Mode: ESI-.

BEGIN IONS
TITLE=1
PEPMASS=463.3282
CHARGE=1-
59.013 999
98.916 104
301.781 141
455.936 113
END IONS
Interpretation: Ion formula probably C24H47O8-. A better scan would help confirm this. It comes off at 6.7 min. CE 40.

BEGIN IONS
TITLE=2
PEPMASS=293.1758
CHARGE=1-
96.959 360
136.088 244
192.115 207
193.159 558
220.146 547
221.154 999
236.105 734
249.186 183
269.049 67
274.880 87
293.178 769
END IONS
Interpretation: Losses from the precursor: CO2 to 249.186. It comes off at 6.7 min. CE 40.

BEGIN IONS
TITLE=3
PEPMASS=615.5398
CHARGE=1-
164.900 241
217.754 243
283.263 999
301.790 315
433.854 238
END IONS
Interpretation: Reads as inorganic or metal-containing ion. It comes off at 6.7 min. CE 40.

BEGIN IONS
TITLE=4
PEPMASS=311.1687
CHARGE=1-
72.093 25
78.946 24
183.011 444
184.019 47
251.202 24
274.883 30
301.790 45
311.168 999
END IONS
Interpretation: Ion formula probably C17H27O3S-. A better scan would help confirm this. It comes off at 6.7 min. CE 40.

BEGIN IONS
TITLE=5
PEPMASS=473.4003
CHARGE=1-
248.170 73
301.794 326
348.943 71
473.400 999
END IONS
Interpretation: Ion formula probably C31H53O3-. A better scan would help confirm this. It comes off at 6.7 min. CE 40.

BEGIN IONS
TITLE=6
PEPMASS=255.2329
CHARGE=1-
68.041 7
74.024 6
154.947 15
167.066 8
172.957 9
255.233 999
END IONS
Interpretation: Ion formula probably C16H31O2-. It comes off at 6.6 min. CE 40.

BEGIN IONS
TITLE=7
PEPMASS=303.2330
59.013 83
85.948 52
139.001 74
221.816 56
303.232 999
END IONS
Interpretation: Ion formula probably C20H31O2-. It comes off at 6.7 min. CE 40.

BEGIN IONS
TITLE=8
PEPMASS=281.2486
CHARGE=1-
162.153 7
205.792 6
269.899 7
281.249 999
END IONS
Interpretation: Ion formula probably C18H33O2-. It comes off at 6.7 min. CE 40.

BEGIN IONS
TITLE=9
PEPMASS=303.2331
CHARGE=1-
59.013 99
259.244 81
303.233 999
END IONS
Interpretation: Ion formula C20H31O2-; adduct and structure open. A better scan would help confirm this. It comes off at 6.6 min. CE 40.

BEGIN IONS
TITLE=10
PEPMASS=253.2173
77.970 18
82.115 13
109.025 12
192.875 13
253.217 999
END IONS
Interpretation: Ion formula probably C16H29O2-. It comes off at 6.6 min. CE 40.

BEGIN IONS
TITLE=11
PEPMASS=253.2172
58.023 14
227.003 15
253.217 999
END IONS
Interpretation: Ion formula probably C16H29O2-. A better scan would help confirm this. It comes off at 6.7 min. CE 40.

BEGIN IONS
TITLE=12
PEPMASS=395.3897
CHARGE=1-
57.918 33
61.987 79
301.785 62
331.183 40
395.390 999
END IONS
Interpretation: Ion formula probably C26H51O2-. It comes off at 6.6 min. CE 40.

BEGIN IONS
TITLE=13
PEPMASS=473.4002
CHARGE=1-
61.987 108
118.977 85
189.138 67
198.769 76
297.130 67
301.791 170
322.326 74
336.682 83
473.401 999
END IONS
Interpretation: Ion formula probably C31H53O3-. A better scan would help confirm this. It comes off at 6.6 min. CE 40.

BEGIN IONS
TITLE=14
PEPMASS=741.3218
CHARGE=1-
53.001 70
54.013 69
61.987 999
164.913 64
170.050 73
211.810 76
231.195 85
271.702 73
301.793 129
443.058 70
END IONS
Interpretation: Ion formula probably C35H49N8O6S2-. It comes off at 6.7 min. CE 40.

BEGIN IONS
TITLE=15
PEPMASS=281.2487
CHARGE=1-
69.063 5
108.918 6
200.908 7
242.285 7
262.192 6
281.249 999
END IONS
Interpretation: Ion formula probably C18H33O2-. It comes off at 6.6 min. CE 40.

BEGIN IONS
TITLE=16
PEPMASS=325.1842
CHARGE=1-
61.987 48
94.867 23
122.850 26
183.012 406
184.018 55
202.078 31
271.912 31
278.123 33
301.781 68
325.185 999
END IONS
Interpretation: Ion formula C18H29O3S-; adduct and structure open. Class: Benzene and substituted derivatives. A better scan would help confirm this. It comes off at 6.6 min. CE 40.
Assigned peaks: 325.185 precursor | 183.012 C8H7O3S-

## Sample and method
Instrument: Thermo Q Exactive HF hybrid Orbitrap
Study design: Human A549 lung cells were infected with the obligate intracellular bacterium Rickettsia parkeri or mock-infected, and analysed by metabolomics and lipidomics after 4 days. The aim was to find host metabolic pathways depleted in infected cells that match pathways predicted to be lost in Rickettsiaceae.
This injection: run type: blank
Project: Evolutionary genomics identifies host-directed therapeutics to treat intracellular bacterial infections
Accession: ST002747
